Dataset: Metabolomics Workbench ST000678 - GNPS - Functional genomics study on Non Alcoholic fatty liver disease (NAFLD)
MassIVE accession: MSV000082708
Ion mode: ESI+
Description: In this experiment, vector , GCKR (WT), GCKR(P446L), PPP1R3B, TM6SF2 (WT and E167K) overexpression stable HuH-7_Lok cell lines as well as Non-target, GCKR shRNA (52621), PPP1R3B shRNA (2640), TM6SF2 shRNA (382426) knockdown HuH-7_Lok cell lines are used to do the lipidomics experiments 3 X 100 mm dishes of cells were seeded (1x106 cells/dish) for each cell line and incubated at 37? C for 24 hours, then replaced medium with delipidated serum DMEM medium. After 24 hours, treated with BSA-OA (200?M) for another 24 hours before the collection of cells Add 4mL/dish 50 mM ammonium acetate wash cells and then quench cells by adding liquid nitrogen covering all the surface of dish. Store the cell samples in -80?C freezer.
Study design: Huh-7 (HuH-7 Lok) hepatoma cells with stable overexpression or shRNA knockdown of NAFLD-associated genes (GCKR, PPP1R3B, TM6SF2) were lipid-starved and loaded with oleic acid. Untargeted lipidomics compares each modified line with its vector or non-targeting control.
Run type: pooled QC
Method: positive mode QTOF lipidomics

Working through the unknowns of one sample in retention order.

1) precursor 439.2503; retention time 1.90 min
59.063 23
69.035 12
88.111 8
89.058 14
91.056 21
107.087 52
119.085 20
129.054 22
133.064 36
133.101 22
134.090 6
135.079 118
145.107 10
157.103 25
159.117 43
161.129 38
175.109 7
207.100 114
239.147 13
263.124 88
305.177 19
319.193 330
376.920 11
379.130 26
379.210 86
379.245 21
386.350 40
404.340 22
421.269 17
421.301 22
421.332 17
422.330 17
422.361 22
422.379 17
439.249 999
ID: By mass alone: 159.117 C12H15+, 133.101 C10H13+, 119.085 C9H11+.

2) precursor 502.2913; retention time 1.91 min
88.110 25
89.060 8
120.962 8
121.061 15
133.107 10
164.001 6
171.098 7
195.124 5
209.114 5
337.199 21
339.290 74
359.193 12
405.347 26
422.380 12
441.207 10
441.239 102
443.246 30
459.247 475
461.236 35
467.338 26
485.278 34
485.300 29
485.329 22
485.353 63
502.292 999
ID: Tentatively the lipid LPE 18:1 (C23H46NO7P, [M+Na]+). A better scan would help confirm this. Confidence 0.67.
Peak assignments: 339.290: C21H39O3+ (C2H7NNaO4P lost); 441.239: C21H39NaO6P+ (C2H7NO lost); 459.247: C21H41NaO7P+ (C2H5N lost); 502.292: precursor

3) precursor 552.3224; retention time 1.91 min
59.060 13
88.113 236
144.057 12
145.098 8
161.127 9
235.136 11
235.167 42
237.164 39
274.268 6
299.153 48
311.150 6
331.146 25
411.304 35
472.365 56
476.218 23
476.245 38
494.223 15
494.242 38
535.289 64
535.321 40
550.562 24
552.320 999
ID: Losses from the precursor: SO3 to 472.365, C2H8NO4P to 411.304. By mass alone: 88.113 C5H14N+, 59.060 C2H7N2+.

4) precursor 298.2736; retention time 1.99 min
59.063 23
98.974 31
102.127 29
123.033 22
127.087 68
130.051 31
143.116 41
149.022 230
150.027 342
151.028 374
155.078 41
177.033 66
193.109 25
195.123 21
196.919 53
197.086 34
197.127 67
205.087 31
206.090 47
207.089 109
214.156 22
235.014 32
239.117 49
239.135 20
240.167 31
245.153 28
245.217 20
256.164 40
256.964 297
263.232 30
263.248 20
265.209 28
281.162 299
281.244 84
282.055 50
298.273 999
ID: Ion formula probably C18H36NO2+.

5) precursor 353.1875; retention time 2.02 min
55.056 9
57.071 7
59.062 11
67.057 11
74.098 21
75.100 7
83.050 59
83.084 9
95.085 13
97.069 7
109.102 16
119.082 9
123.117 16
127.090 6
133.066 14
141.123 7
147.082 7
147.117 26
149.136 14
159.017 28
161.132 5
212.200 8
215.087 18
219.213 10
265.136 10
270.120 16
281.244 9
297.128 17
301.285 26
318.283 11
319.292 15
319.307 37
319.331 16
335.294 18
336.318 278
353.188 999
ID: By mass alone: 147.117 C11H15+, 123.117 C9H15+.

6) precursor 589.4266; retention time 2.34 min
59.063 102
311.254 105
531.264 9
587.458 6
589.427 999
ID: Ion C30H62NaO9+, likely [M+Na]+ of C30H62O9; structure open. This ion alone may not settle the call. Confidence 0.80.
Peak assignments: 311.254: C17H36NaO3+; 589.427: precursor

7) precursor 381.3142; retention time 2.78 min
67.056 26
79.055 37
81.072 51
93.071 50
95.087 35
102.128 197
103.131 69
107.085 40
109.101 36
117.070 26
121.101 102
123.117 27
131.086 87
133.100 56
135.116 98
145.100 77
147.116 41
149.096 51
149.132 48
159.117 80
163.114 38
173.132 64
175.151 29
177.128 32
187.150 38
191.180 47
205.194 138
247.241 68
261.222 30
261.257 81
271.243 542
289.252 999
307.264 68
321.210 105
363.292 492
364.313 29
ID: Ion formula probably C27H41O+. Confidence 0.66.
Peak assignments: 121.101: C9H13+; 131.086: C10H11+; 133.100: C10H13+; 135.116: C10H15+; 145.100: C11H13+; 147.116: C11H15+; 149.096: C10H13O+; 149.132: C11H17+; 159.117: C12H15+; 173.132: C13H17+; 191.180: C14H23+ (C13H18O lost); 205.194: C15H25+ (C12H16O lost); 247.241: C18H31+ (C9H10O lost); 261.257: C19H33+ (C8H8O lost); 271.243: C20H31+ (C7H10O lost); 289.252: C20H33O+ (C7H8 lost)
Ranked candidates: Secalciferol, C=C1CCC(O)CC1=CC=C1CCCC2(C)C1CCC2C(C)CCC(O)C(C)(C)O as [M+H-2H2O]+: 0.21; C=C1C(=CC=C2CCCC3(C)C2CCC3C(C)CC=CC=O)CC(C)CC1C as [M+H]+: 0.07; C=C(C)C=CCC(C)C1CCC2C3CC=C4CC(O)CCC4(C)C3=CCC12C as [M+H]+: 0.03; not listed: 0.69

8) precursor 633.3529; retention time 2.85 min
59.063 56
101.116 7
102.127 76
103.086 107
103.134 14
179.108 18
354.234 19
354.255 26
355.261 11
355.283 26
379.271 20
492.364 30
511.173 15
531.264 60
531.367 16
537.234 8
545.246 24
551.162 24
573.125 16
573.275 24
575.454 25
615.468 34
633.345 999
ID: By mass alone: 103.086 C4H11N2O+, 102.127 C6H16N+.

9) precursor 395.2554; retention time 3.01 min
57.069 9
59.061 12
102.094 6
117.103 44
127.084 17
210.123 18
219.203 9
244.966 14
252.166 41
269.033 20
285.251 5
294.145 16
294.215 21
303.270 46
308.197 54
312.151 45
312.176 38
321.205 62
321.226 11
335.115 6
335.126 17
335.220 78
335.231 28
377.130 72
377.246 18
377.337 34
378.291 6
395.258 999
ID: Losses from the precursor: H2O to 377.246. By mass alone: 117.103 C5H13N2O+, 59.061 C2H7N2+, 57.069 C4H9+.

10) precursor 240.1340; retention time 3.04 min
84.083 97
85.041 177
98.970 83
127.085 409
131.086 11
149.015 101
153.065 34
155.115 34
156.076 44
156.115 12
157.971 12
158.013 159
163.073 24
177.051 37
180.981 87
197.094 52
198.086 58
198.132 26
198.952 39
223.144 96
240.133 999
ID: Losses from the precursor: C3H6 to 198.086. By mass alone: 156.076 C6H10N3O2+.

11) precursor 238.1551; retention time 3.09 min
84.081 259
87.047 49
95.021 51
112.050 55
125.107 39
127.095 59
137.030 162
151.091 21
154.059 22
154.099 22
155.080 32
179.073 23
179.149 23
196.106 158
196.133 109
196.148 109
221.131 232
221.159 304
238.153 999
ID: Ion formula probably C12H20N3O2+. A better scan would help confirm this.

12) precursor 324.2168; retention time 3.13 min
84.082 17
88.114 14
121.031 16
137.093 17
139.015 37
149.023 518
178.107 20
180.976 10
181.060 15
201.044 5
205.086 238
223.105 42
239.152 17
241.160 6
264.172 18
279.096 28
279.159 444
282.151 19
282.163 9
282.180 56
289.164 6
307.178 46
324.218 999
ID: Ion formula probably C18H30NO4+. This spectrum alone may not be enough to confirm it. Confidence 0.75.
Peak assignments: 149.023: C8H5O3+ (C10H25NO lost); 279.159: C16H23O4+ (C2H7N lost); 324.218: precursor
Ranked candidates for C18H26O4 [M+NH4]+: Dipentyl phthalate, CCCCCOC(=O)c1ccccc1C(=O)OCCCCC: 0.28; not listed: 0.72

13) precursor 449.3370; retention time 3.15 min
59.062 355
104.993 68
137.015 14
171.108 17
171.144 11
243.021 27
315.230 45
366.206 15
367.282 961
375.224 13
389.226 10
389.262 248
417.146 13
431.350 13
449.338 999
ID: Ion formula probably C26H45N2O4+. This ion alone may not settle the call.

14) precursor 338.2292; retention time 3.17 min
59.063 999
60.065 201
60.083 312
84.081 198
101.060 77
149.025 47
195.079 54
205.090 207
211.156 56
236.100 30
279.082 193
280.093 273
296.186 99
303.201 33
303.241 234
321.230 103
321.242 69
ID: By mass alone: 101.060 C5H9O2+, 84.081 C5H10N+.

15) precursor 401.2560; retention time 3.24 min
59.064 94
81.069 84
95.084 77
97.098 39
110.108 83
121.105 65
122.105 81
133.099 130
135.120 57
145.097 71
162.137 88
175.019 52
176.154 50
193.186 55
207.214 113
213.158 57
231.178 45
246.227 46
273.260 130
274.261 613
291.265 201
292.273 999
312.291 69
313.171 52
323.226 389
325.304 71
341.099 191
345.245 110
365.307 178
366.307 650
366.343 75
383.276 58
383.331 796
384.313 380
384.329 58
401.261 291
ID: By mass alone: 145.097 C6H13N2O2+, 81.069 C6H9+.

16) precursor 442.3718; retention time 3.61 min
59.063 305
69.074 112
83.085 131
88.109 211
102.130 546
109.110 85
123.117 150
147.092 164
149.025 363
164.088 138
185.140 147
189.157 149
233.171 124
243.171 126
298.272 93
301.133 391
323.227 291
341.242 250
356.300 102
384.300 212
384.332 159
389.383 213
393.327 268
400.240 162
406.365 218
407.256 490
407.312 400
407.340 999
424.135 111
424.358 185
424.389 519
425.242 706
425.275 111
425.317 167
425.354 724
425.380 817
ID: By mass alone: 123.117 C9H15+, 83.085 C6H11+.
